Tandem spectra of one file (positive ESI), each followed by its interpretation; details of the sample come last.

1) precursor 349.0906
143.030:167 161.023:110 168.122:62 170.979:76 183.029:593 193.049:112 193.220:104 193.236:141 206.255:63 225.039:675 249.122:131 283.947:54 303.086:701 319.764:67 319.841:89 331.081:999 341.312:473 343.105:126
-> Ion formula probably C17H17O8+. This scan alone may not settle the call. Confidence 0.85. Elutes at 5.1 min.
Candidates for C17H16O8 [M+H]+, with the chance of each: 9% COc1cc(O)c(C(C=O)C(O)CO)c2oc(=O)c3c(c12)CCC3=O; 5% COc1cc(O)c(C(CO)C(O)C=O)c2oc(=O)c3c(c12)CCC3=O; 3% COc1cc(O)c2c(c1OC)OC(c1ccc(O)c(O)c1)C(O)C2=O; 83% other
Peak formulas, by exact mass: 161.023 = C9H5O3+; 183.029 = C8H7O5+; 193.049 = C10H9O4+; 225.039 = C10H9O6+; 303.086 = C16H15O6+ (loss of CH2O2); 331.081 = C17H15O7+ (loss of H2O)

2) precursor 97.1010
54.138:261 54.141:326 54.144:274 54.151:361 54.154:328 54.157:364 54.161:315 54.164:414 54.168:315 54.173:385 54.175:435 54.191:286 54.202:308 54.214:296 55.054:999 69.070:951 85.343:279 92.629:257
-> Composition C7H13+; not identified further. Much of the strong signal is not assigned to this ion. Elutes at 6.3 min.

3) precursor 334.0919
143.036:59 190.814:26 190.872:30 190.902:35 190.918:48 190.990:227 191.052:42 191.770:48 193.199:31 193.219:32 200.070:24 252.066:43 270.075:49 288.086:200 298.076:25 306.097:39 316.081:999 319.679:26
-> C16H16NO7+; most likely C16H15NO7 as [M+H]+. No structure assigned. Confidence 0.80. Elutes at 5.6 min.
Peak formulas, by exact mass: 252.066 = C15H10NO3+ (loss of CH6O4); 270.075 = C15H12NO4+ (loss of CH2O2 + H2O); 288.086 = C15H14NO5+ (loss of CH2O2); 316.081 = C16H14NO6+ (loss of H2O)

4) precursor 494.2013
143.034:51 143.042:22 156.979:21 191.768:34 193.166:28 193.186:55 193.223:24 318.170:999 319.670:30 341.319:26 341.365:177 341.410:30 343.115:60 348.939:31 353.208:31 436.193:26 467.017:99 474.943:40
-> Ion formula probably C24H32NO10+. Confidence 0.81. Elutes at 6.5 min.
Peak formulas, by exact mass: 318.170 = C18H24NO4+

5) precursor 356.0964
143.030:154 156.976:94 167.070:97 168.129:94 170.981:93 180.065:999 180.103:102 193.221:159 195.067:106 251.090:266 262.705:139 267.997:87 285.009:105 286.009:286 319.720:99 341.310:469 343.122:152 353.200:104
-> Losses from the precursor: C6H8O6 to 180.065. Elutes at 5.1 min.

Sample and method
Sample origin: Homo sapiens
MS platform: LTQ Orbitrap
Time: 240 min
Material: urine
Method: positive ionization, DDA, LTQ Orbitrap
Treatment: bilberry (Vaccinium myrtillus) supplement
Study: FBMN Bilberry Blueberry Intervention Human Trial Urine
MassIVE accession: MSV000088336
